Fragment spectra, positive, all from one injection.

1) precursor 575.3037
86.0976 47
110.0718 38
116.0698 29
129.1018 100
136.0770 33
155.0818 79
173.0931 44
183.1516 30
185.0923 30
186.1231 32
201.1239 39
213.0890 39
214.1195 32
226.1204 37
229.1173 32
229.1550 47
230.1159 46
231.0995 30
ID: Ion C24H43N6O10+, likely [M+H]+ of C24H42N6O10; structure open. Class: Carboxylic acids and derivatives. A better scan would help confirm this. Confidence 0.92. Observed at 3.3 min.
Peaks: 110.0718 = C5H8N3+; 129.1018 = C6H13N2O+; 155.0818 = C7H11N2O2+; 173.0931 = C7H13N2O3+; 185.0923 = C8H13N2O3+; 186.1231 = C8H16N3O2+; 201.1239 = C9H17N2O3+; 213.0890 = C10H9N6+; 214.1195 = C9H16N3O3+; 226.1204 = C12H18O4+•; 229.1173 = C8H15N5O3+•; 229.1550 = C11H21N2O3+; 231.0995 = C10H11N6O+

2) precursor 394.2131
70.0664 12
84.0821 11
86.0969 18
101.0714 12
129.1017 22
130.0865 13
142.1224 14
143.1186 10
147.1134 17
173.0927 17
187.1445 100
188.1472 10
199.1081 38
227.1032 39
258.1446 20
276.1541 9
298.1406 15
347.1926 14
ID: Fragments with one fitting formula: 173.0927 C7H13N2O3+, 147.1134 C6H15N2O2+, 142.1224 C8H16NO+, 130.0865 C6H12NO2+, 101.0714 C4H9N2O+, 86.0969 C5H12N+. Observed at 3.1 min.

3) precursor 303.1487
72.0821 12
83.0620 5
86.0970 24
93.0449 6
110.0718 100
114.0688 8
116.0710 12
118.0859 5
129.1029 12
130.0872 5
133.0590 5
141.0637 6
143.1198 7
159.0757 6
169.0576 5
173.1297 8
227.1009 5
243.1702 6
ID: Fragments with one fitting formula: 129.1029 C6H13N2O+, 116.0710 C5H10NO2+, 110.0718 C5H8N3+, 93.0449 C5H5N2+, 86.0970 C5H12N+. Ranked ion formulas (unconfirmed): C12H23N4O3S+ (score 0.15, explains 44%). Observed at 0.9 min.

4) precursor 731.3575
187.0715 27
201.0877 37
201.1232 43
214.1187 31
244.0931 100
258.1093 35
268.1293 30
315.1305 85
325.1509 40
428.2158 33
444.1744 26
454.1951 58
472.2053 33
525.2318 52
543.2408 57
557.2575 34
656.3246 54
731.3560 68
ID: Ion C30H51N8O13+, likely [M+H]+ of C30H50N8O13; structure open. Class: Polypeptides. Confidence 0.89. Observed at 3.4 min.
Peaks: 187.0715 = C7H11N2O4+; 201.1232 = C9H17N2O3+; 214.1187 = C9H16N3O3+; 244.0931 = C9H14N3O5+; 268.1293 = C12H18N3O4+; 315.1305 = C12H19N4O6+; 325.1509 = C14H21N4O5+; 472.2053 = C19H30N5O9+; 525.2318 = C22H33N6O9+; 543.2408 = C22H35N6O10+ (C8H16N2O3 lost); 557.2575 = C23H37N6O10+ (C7H14N2O3 lost); 656.3246 = C28H46N7O11+ (C2H5NO2 lost); 731.3560 = C30H51N8O13+ precursor

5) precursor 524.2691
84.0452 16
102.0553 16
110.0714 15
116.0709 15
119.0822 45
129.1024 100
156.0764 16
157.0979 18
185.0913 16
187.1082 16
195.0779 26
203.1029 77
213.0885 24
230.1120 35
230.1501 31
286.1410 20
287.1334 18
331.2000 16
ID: Fragments with one fitting formula: 157.0979 C7H13N2O2+, 129.1024 C6H13N2O+, 116.0709 C5H10NO2+, 110.0714 C5H8N3+, 102.0553 C4H8NO2+. Observed at 3.0 min.

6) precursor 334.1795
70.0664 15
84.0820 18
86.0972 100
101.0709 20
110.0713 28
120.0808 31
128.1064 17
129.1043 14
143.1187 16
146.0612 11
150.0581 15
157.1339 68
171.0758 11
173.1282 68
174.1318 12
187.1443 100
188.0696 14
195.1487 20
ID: Ion C14H28N3O4S+, likely [M+H]+ of C14H27N3O4S; structure open. A better scan would help confirm this. Confidence 0.93. Observed at 3.4 min.
Candidates for C14H27N3O4S [M+H]+, with the chance of each: 0.29 Ala-Ile-Met, CCC(C)C(NC(=O)C(C)N)C(=O)NC(CCSC)C(=O)O; 0.07 Ala-Leu-Met, CSCCC(NC(=O)C(CC(C)C)NC(=O)C(C)N)C(=O)O; 0.64 none of these
Peaks: 86.0972 = C5H12N+; 101.0709 = C4H9N2O+; 110.0713 = C5H8N3+; 120.0808 = C8H10N+; 128.1064 = C7H14NO+; 143.1187 = C7H15N2O+ (C7H13NO3S lost); 146.0612 = C9H8NO+ (C5H20N2O3S lost); 150.0581 = C5H12NO2S+ (C9H16N2O2 lost); 157.1339 = C8H17N2O+ (C6H11NO3S lost); 171.0758 = C7H11N2O3+ (C7H17NOS lost); 173.1282 = C8H17N2O2+ (C6H11NO2S lost); 187.1443 = C9H19N2O2+ (C5H9NO2S lost); 195.1487 = C11H19N2O+ (C3H9NO3S lost)

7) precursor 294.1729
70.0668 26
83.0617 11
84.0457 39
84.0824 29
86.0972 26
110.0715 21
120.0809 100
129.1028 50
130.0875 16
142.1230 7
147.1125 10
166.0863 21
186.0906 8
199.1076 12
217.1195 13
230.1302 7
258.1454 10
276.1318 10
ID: Fragments with one fitting formula: 142.1230 C8H16NO+, 120.0809 C8H10N+, 110.0715 C5H8N3+. Observed at 2.9 min.

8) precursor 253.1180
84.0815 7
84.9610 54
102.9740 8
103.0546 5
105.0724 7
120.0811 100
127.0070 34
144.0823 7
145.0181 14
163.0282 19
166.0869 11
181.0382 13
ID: [M+H]+ of C12H16N2O4; a weak lead is Ser-phe, NC(CO)C(=O)NC(Cc1ccccc1)C(=O)O or something close to it. Confidence 0.56. Observed at 2.3 min.
Candidates for C12H16N2O4 [M+H]+, with the chance of each: 0.08 Ser-phe, NC(CO)C(=O)NC(Cc1ccccc1)C(=O)O; 0.05 H-Phe-Ser-OH, NC(Cc1ccccc1)C(=O)NC(CO)C(=O)O; 0.87 none of these
Peaks: 84.0815 = C5H10N+ (C7H7NO4 lost); 103.0546 = C8H7+ (C4H10N2O4 lost); 120.0811 = C8H10N+ (C4H7NO4 lost); 166.0869 = C9H12NO2+ (C3H5NO2 lost); 181.0382 = C8H7NO4+•

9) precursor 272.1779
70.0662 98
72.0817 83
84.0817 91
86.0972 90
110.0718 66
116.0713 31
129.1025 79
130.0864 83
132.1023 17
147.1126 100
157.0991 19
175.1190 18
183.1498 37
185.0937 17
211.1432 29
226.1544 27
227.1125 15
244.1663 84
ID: Fragments with one fitting formula: 129.1025 C6H13N2O+, 110.0718 C5H8N3+. Observed at 3.0 min.

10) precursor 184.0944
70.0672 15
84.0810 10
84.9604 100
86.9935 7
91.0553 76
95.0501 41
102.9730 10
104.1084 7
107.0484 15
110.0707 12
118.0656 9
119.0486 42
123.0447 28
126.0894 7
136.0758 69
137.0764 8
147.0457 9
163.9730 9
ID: Composition C7H15NNaO3+; not identified further. This ion alone may not settle the call. Much of the strong signal is not assigned to this ion. Observed at 0.3 min.

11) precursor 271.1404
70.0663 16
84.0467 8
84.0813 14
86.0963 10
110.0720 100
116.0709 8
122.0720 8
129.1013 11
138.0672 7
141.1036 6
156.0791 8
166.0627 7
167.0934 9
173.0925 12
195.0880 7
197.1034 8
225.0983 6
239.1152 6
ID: Ion C11H19N4O4+, likely [M+H]+ of C11H18N4O4; structure open. Class: Carboxylic acids and derivatives. Confidence 0.90. Observed at 2.9 min.
Peaks: 84.0813 = C5H10N+ (C6H9N3O4 lost); 86.0963 = C5H12N+ (C6H7N3O4 lost); 110.0720 = C5H8N3+ (C6H11NO4 lost); 116.0709 = C5H10NO2+ (C6H9N3O2 lost); 122.0720 = C6H8N3+ (C5H11NO4 lost); 138.0672 = C6H8N3O+ (C5H11NO3 lost); 167.0934 = C7H11N4O+ (C4H8O3 lost); 173.0925 = C7H13N2O3+ (C4H6N2O lost); 195.0880 = C8H11N4O2+ (C3H8O2 lost); 197.1034 = C8H13N4O2+ (C3H6O2 lost); 225.0983 = C9H13N4O3+ (C2H6O lost)

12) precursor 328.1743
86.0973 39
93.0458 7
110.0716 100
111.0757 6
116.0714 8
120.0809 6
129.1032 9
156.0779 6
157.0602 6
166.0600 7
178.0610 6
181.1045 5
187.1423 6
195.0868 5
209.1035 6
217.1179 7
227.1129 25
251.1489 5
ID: Fragments with one fitting formula: 120.0809 C8H10N+, 110.0716 C5H8N3+. Observed at 3.3 min.

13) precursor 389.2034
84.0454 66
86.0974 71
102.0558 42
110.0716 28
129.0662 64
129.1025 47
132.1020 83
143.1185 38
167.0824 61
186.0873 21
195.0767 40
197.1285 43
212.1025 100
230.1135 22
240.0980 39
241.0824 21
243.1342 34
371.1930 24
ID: Ion C16H29N4O7+, likely [M+H]+ of C16H28N4O7; structure open. A better scan would help confirm this. Confidence 0.88. Observed at 3.1 min.
Candidates for C16H28N4O7 [M+H]+, with the chance of each: 0.15 Glu-Gln-Leu, CC(C)CC(NC(=O)C(CCC(N)=O)NC(=O)C(N)CCC(=O)O)C(=O)O; 0.05 Gln-Glu-Ile, CCC(C)C(NC(=O)C(CCC(=O)O)NC(=O)C(N)CCC(N)=O)C(=O)O; 0.04 Gln-Glu-Leu, CC(C)CC(NC(=O)C(CCC(=O)O)NC(=O)C(N)CCC(N)=O)C(=O)O; 0.03 Glu-Gln-Ile, CCC(C)C(NC(=O)C(CCC(N)=O)NC(=O)C(N)CCC(=O)O)C(=O)O; 0.73 none of these
Peaks: 84.0454 = C4H6NO+; 86.0974 = C5H12N+; 102.0558 = C4H8NO2+; 110.0716 = C5H8N3+; 129.0662 = C5H9N2O2+; 129.1025 = C6H13N2O+; 132.1020 = C6H14NO2+; 143.1185 = C7H15N2O+; 167.0824 = C8H11N2O2+; 186.0873 = C7H12N3O3+; 195.0767 = C9H11N2O3+ (C7H18N2O4 lost); 197.1285 = C10H17N2O2+ (C6H12N2O5 lost); 212.1025 = C9H14N3O3+ (C7H15NO4 lost); 230.1135 = C9H16N3O4+ (C7H13NO3 lost); 240.0980 = C10H14N3O4+ (C6H15NO3 lost); 241.0824 = C10H13N2O5+ (C6H16N2O2 lost); 243.1342 = C11H19N2O4+ (C5H10N2O3 lost); 371.1930 = C16H27N4O6+ (H2O lost)

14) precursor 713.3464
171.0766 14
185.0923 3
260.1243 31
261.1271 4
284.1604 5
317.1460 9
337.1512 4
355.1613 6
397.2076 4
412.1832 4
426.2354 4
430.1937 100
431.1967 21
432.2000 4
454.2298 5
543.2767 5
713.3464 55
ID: Tentative composition C30H49N8O12+. Class: Polypeptides. Confidence 0.77. Observed at 3.2 min.
Peaks: 171.0766 = C7H11N2O3+; 260.1243 = C10H18N3O5+; 284.1604 = C13H22N3O4+; 317.1460 = C12H21N4O6+; 337.1512 = C15H21N4O5+; 543.2767 = C23H39N6O9+ (C7H10N2O3 lost); 713.3464 = C30H49N8O12+ precursor

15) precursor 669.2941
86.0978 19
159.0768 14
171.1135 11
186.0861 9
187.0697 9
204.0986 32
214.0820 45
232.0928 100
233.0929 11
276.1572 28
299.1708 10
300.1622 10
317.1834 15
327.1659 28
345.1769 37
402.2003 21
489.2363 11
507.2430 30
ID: Mass differences fit C6H10O5 to 507.2430. Fragments with one fitting formula: 171.1135 C8H15N2O2+, 159.0768 C6H11N2O3+. Observed at 3.0 min.

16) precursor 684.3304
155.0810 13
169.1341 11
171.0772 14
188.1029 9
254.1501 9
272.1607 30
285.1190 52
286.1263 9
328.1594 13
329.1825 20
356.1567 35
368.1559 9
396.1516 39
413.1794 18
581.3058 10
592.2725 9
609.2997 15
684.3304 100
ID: Mass differences fit C2H5NO2 to 609.2997. Fragments with one fitting formula: 169.1341 C9H17N2O+. Observed at 3.1 min.

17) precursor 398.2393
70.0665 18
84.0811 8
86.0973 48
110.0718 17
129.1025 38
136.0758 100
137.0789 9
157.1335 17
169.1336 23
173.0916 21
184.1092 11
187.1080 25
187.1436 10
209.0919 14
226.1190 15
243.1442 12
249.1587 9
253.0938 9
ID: Fragments with one fitting formula: 169.1336 C9H17N2O+, 157.1335 C8H17N2O+, 136.0758 C8H10NO+, 129.1025 C6H13N2O+, 110.0718 C5H8N3+, 84.0811 C5H10N+. Observed at 3.2 min.

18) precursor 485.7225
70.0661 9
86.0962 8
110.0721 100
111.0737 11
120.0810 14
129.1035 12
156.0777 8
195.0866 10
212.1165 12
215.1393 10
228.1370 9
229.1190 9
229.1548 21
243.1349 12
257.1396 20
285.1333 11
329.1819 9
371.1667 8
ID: Fragments with one fitting formula: 120.0810 C8H10N+, 86.0962 C5H12N+. Observed at 3.3 min.

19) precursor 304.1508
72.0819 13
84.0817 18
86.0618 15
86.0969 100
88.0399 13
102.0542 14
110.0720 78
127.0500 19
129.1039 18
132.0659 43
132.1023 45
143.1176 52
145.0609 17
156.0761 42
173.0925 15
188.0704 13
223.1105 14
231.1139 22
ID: Fragments with one fitting formula: 173.0925 C7H13N2O3+, 145.0609 C5H9N2O3+, 143.1176 C7H15N2O+, 132.1023 C6H14NO2+, 132.0659 C5H10NO3+, 127.0500 C5H7N2O2+, 86.0969 C5H12N+. Observed at 2.9 min.

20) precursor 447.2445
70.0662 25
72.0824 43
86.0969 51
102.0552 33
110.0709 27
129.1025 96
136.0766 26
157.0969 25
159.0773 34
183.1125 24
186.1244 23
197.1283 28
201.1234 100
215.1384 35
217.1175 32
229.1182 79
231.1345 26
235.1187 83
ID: Tentative composition C19H35N4O8+. This ion alone may not settle the call. Confidence 0.81. Observed at 3.2 min.
Peaks: 70.0662 = C4H8N+; 86.0969 = C5H12N+; 102.0552 = C4H8NO2+; 110.0709 = C5H8N3+; 129.1025 = C6H13N2O+; 136.0766 = C8H10NO+; 157.0969 = C7H13N2O2+; 159.0773 = C6H11N2O3+; 183.1125 = C9H15N2O2+; 186.1244 = C8H16N3O2+; 197.1283 = C10H17N2O2+; 201.1234 = C9H17N2O3+; 215.1384 = C10H19N2O3+; 229.1182 = C10H17N2O4+; 231.1345 = C10H19N2O4+

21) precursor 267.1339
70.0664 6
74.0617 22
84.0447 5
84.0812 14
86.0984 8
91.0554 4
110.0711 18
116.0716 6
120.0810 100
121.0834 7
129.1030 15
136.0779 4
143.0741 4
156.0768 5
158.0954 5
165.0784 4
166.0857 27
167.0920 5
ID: [M+H]+ of C13H18N2O4; a weak lead is H-Thr-Phe-OH, CC(O)C(N)C(=O)NC(Cc1ccccc1)C(=O)O or something close to it. Class: Carboxylic acids and derivatives. Confidence 0.57. Observed at 3.0 min.
Candidates for C13H18N2O4 [M+H]+, with the chance of each: 0.21 H-Thr-Phe-OH, CC(O)C(N)C(=O)NC(Cc1ccccc1)C(=O)O; 0.79 none of these
Peaks: 84.0447 = C4H6NO+ (C9H13NO3 lost); 84.0812 = C5H10N+ (C8H9NO4 lost); 116.0716 = C5H10NO2+ (C8H9NO2 lost); 120.0810 = C8H10N+ (C5H9NO4 lost); 129.1030 = C6H13N2O+ (C7H6O3 lost); 166.0857 = C9H12NO2+ (C4H7NO2 lost)

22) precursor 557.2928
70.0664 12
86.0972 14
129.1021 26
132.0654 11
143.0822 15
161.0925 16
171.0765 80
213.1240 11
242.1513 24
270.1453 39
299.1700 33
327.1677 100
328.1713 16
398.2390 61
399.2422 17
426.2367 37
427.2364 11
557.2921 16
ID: Ion C24H41N6O9+, likely [M+H]+ of C24H40N6O9; structure open. A better scan would help confirm this. Confidence 0.80. Observed at 3.3 min.
Peaks: 86.0972 = C5H12N+; 129.1021 = C6H13N2O+; 132.0654 = C5H10NO3+; 143.0822 = C6H11N2O2+; 161.0925 = C6H13N2O3+; 171.0765 = C7H11N2O3+; 213.1240 = C10H17N2O3+; 270.1453 = C12H20N3O4+; 299.1700 = C12H27O8+; 398.2390 = C17H36NO9+ (C7H5N5 lost); 426.2367 = C21H34N2O7+•; 557.2921 = C24H41N6O9+ precursor

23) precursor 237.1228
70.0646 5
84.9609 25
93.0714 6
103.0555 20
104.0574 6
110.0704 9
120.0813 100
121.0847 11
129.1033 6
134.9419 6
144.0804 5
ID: Ion C12H17N2O3+, likely [M+H]+ of C12H16N2O3; structure open. A better scan would help confirm this. Confidence 0.73. Observed at 2.1 min.
Peaks: 70.0646 = C4H8N+ (C8H9NO3 lost); 120.0813 = C8H10N+ (C4H7NO3 lost); 129.1033 = C6H13N2O+ (C6H4O2 lost); 144.0804 = C10H10N+ (C2H7NO3 lost)

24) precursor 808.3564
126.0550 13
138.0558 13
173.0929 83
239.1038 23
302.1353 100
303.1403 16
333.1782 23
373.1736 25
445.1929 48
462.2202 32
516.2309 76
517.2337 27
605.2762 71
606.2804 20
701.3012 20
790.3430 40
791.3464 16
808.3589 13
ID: [M+H]+ of C32H53N7O17; a weak lead is CC(=O)NC1C(O)OC(CO)C(O)C1OC(C)C(=O)NC(C)C(=O)NC(CCC(=O)NC(CCCC(N)C(=O)O)C(=O)NC(C)C(=O)NC(C)C(=O)O)C(=O)O or something close to it. Class: Polypeptides. Confidence 0.63. Observed at 3.0 min.
Candidates for C32H53N7O17 [M+H]+, with the chance of each: 0.63 CC(=O)NC1C(O)OC(CO)C(O)C1OC(C)C(=O)NC(C)C(=O)NC(CCC(=O)NC(CCCC(N)C(=O)O)C(=O)NC(C)C(=O)NC(C)C(=O)O)C(=O)O; 0.37 none of these
Peaks: 126.0550 = C6H8NO2+; 138.0558 = C7H8NO2+; 173.0929 = C7H13N2O3+; 302.1353 = C12H20N3O6+; 333.1782 = C13H25N4O6+; 373.1736 = C17H27NO8+•; 462.2202 = C18H32N5O9+; 605.2762 = C23H45N2O16+; 808.3589 = C32H54N7O17+ precursor

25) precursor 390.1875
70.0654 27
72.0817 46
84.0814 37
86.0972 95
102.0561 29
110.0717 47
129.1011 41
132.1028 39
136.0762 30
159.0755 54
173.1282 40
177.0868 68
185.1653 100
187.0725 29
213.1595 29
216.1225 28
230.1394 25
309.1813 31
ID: [M+H]+ of C16H27N3O8; a weak lead is Glu-Glu-Ile, CCC(C)C(NC(=O)C(CCC(=O)O)NC(=O)C(N)CCC(=O)O)C(=O)O or something close to it. A better scan would help confirm this. Confidence 0.51. Observed at 3.2 min.
Candidates for C16H27N3O8 [M+H]+, with the chance of each: 0.30 Glu-Glu-Leu, CC(C)CC(NC(=O)C(CCC(=O)O)NC(=O)C(N)CCC(=O)O)C(=O)O; 0.08 Glu-Glu-Ile, CCC(C)C(NC(=O)C(CCC(=O)O)NC(=O)C(N)CCC(=O)O)C(=O)O; 0.62 none of these
Peaks: 70.0654 = C4H8N+; 72.0817 = C4H10N+; 84.0814 = C5H10N+; 86.0972 = C5H12N+; 102.0561 = C4H8NO2+; 110.0717 = C5H8N3+; 132.1028 = C6H14NO2+; 136.0762 = C8H10NO+; 173.1282 = C8H17N2O2+; 177.0868 = C6H13N2O4+; 185.1653 = C10H21N2O+; 187.0725 = C7H11N2O4+; 213.1595 = C11H21N2O2+ (C5H7NO6 lost); 216.1225 = C10H18NO4+ (C6H10N2O4 lost); 230.1394 = C11H20NO4+ (C5H8N2O4 lost)

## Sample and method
Species: Acinonyx jubatus
Acquired on: maXis
Run details: time: Pre-transition; treatment: diet change to new meat diet; material: feces; health: healthy; method: C18 positive ESI maXis
Dataset: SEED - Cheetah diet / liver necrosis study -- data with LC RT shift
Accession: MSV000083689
